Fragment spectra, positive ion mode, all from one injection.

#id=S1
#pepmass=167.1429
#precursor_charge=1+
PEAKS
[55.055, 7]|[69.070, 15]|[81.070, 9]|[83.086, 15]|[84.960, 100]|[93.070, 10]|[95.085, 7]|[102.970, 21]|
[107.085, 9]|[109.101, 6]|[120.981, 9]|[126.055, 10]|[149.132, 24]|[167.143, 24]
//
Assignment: Precursor loses H2O to 149.132. Fragments: 149.132 C11H17+, 69.070 C5H9+. Composition C11H19O+; not identified further. Much of the strong signal is not assigned to this ion. Observed at 6.9 min.

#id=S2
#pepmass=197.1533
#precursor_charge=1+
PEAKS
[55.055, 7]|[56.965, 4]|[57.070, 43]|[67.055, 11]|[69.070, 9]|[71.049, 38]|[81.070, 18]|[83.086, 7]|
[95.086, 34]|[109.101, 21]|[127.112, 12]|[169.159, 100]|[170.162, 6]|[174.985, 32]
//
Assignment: Precursor loses CO to 169.159. Assigned ions: 169.159 C11H21O+, 57.070 C4H9+. Tentatively 5-oxododecanoic Acid, CCCCCCCC(=O)CCCC(=O)O or a related isomer (C12H22O3, [M+H-H2O]+). (p = 0.51). Observed at 5.2 min.
Possible structures for C12H22O3 [M+H-H2O]+ (probability): 5-oxododecanoic Acid, CCCCCCCC(=O)CCCC(=O)O: 43%; 4-keto lauric acid, CCCCCCCCC(=O)CCC(=O)O: 3%; not listed: 54%

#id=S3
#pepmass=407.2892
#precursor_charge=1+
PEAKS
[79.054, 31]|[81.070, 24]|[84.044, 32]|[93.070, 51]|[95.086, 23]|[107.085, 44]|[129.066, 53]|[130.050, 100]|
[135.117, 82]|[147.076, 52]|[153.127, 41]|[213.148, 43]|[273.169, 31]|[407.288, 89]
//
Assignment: Fragments with one fitting formula: 153.127 C10H17O+, 147.076 C5H11N2O3+, 135.117 C10H15+, 130.050 C5H8NO3+, 129.066 C5H9N2O2+, 107.085 C8H11+, 93.070 C7H9+, 84.044 C4H6NO+. Often a marker: 84.044 (glutamate or glutamine fragment); isomers are possible. Ranked ion formulas (unconfirmed): C23H39N2O4+ 0.38. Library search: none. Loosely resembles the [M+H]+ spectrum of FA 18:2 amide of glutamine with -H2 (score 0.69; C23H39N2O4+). Observed at 6.1 min.

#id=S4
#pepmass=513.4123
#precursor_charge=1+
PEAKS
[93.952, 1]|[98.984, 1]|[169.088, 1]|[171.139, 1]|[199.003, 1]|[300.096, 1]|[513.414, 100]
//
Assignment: Composition C28H58NaO6+; not identified further. This ion alone may not settle the call. Observed at 8.9 min.

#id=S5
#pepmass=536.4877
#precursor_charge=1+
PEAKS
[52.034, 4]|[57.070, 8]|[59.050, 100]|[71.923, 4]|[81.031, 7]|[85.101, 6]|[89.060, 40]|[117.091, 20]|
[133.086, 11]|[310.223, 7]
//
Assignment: Fragments with one fitting formula: 117.091 C6H13O2+, 89.060 C4H9O2+, 85.101 C6H13+, 59.050 C3H7O+, 57.070 C4H9+. Often a marker: 89.060 (polyethylene glycol unit); isomers are possible. Formula: undetermined. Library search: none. Observed at 9.0 min.

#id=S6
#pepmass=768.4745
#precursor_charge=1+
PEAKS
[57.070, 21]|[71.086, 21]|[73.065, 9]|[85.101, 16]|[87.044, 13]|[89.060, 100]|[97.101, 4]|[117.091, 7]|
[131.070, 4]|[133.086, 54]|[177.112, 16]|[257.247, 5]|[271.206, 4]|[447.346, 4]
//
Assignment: Main product ions: 177.112 C8H17O4+, 89.060 C4H9O2+, 71.086 C5H11+, 57.070 C4H9+. Ion formula probably C34H74NO15S+. (p = 0.58). Observed at 6.0 min.
Possible structures for C34H70O15S [M+NH4]+ (probability): CCCCCCCCCCCCOCCOCCOCCOCCOCCOCCOCCOCCOCCOCCOCCOS(=O)(=O)O: 49%; not listed: 51%

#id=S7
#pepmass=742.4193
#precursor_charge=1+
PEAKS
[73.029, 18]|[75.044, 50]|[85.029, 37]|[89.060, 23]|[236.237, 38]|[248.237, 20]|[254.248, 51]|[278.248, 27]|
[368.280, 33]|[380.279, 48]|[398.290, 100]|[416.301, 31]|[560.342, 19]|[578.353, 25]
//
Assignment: Fragments with one fitting formula: 89.060 C4H9O2+, 85.029 C4H5O2+, 75.044 C3H7O2+, 73.029 C3H5O2+. Often a marker: 89.060 (polyethylene glycol unit); isomers are possible. Ranked ion formulas (unconfirmed): C34H64NO16+ 0.23. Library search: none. Observed at 5.2 min.

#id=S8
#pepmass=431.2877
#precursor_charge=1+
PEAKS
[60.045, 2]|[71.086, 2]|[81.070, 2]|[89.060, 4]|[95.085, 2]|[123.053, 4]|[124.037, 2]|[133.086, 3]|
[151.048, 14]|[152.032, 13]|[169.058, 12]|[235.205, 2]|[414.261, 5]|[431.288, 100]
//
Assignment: Precursor loses NH3 to 414.261. Assigned ions: 414.261 C23H37NNaO4+, 169.058 C5H10N2NaO3+, 152.032 C5H7NNaO3+, 151.048 C5H8N2NaO2+. Probably FA 18:2 amide of glutamine, C23H40N2O4, as [M+Na]+. (p = 0.78). Observed at 6.4 min.

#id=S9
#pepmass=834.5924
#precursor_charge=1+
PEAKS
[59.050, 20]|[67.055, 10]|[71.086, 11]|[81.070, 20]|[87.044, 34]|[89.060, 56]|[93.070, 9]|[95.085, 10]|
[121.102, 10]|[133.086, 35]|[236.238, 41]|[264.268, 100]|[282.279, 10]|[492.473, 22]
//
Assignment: C44H84NO13+; most likely C44H83NO13 as [M+H]+. No structure assigned. (p = 0.74). Observed at 8.6 min.

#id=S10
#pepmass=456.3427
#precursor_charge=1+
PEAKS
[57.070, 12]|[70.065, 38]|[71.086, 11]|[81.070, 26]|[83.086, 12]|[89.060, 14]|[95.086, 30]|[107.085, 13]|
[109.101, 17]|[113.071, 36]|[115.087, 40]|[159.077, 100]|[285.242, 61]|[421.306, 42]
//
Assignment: Precursor loses H2O + NH3 to 421.306. Ion formula probably C24H46N3O5+. This spectrum alone may not be enough to confirm it. (p = 0.52). Observed at 5.4 min.

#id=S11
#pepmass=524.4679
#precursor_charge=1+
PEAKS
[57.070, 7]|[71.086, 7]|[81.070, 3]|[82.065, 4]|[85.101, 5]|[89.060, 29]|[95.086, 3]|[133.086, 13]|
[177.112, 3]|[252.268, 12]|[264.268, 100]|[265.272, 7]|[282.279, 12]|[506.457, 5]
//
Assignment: C32H62NO4+; most likely C32H61NO4 as [M+H]+. No structure assigned. (p = 0.97). Observed at 8.4 min.

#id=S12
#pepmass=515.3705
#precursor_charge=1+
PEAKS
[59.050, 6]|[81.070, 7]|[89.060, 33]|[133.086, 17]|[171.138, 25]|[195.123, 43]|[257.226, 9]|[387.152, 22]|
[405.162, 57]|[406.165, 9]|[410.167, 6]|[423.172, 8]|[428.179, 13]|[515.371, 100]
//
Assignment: Fragments with one fitting formula: 171.138 C10H19O2+, 89.060 C4H9O2+, 81.070 C6H9+, 59.050 C3H7O+. Often a marker: 89.060 (polyethylene glycol unit); isomers are possible. Formula: undetermined. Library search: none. Observed at 5.4 min.

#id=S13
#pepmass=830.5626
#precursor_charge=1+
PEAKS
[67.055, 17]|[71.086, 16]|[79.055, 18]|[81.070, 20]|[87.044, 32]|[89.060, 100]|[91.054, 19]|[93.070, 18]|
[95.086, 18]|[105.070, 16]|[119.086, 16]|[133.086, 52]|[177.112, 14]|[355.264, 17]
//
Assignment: Fragments with one fitting formula: 95.086 C7H11+, 93.070 C7H9+, 91.054 C7H7+, 89.060 C4H9O2+, 87.044 C4H7O2+, 81.070 C6H9+, 79.055 C6H7+, 67.055 C5H7+. Often a marker: 91.054 (benzyl or tropylium), 89.060 (polyethylene glycol unit); isomers are possible. Formula: undetermined. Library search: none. Observed at 7.4 min.

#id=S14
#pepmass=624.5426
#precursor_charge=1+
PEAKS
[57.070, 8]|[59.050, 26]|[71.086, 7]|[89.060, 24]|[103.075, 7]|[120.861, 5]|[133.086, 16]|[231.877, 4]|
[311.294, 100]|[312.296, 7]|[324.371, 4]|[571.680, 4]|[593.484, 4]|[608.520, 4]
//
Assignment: Fragments with one fitting formula: 89.060 C4H9O2+, 71.086 C5H11+, 59.050 C3H7O+, 57.070 C4H9+. Often a marker: 89.060 (polyethylene glycol unit); isomers are possible. Formula: undetermined. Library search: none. Observed at 8.9 min.

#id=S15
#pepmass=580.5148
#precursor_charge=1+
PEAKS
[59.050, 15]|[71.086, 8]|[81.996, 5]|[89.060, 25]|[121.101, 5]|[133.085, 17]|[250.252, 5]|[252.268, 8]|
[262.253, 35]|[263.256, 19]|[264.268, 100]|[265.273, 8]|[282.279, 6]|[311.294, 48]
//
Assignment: Fragments with one fitting formula: 121.101 C9H13+, 89.060 C4H9O2+, 71.086 C5H11+, 59.050 C3H7O+. Often a marker: 89.060 (polyethylene glycol unit); isomers are possible. Formula: undetermined. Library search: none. Observed at 9.0 min.

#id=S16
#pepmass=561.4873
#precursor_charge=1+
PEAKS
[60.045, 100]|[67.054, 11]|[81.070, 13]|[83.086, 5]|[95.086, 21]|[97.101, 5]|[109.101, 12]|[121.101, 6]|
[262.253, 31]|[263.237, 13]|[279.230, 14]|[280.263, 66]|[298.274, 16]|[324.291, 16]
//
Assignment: Composition C36H65O4+; not identified further. A better scan would help confirm this. Much of the strong signal is not assigned to this ion. Observed at 9.4 min.

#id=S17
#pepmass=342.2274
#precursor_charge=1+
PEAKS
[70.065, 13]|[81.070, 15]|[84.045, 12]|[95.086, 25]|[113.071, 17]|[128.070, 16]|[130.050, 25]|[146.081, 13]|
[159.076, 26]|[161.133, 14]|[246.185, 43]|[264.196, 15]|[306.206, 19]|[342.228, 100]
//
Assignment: Precursor loses 2 H2O to 306.206. Main product ions: 306.206 C18H28NO3+, 246.185 C16H24NO+, 130.050 C5H8NO3+, 128.070 C6H10NO2+, 95.086 C7H11+, 81.070 C6H9+. Ion formula probably C18H32NO5+. (p = 0.79). Observed at 5.2 min.
Possible structures for C18H28O5 [M+NH4]+ (probability): Hymeglusin, CC(=CC(=O)O)C=C(C)CC(C)CCCCC1OC(=O)C1CO: 14%; not listed: 86%

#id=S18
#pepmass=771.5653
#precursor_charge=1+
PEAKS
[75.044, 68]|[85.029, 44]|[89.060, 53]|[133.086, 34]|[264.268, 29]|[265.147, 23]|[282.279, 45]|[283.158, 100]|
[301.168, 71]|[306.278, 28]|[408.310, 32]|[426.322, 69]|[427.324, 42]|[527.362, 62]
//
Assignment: Fragments with one fitting formula: 89.060 C4H9O2+, 85.029 C4H5O2+, 75.044 C3H7O2+. Often a marker: 89.060 (polyethylene glycol unit); isomers are possible. Formula: undetermined. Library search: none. Observed at 5.6 min.

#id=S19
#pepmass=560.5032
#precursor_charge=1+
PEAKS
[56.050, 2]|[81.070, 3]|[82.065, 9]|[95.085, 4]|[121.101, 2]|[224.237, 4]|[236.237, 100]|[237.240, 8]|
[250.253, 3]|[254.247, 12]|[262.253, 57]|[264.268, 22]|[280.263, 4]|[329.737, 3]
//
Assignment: Tentatively the lipid Cer 36:4;O2 (C36H65NO3, [M+H]+). (p = 0.51). Observed at 9.5 min.

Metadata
Organism or sample type: Homo sapiens
Acquired on: Q Exactive
Study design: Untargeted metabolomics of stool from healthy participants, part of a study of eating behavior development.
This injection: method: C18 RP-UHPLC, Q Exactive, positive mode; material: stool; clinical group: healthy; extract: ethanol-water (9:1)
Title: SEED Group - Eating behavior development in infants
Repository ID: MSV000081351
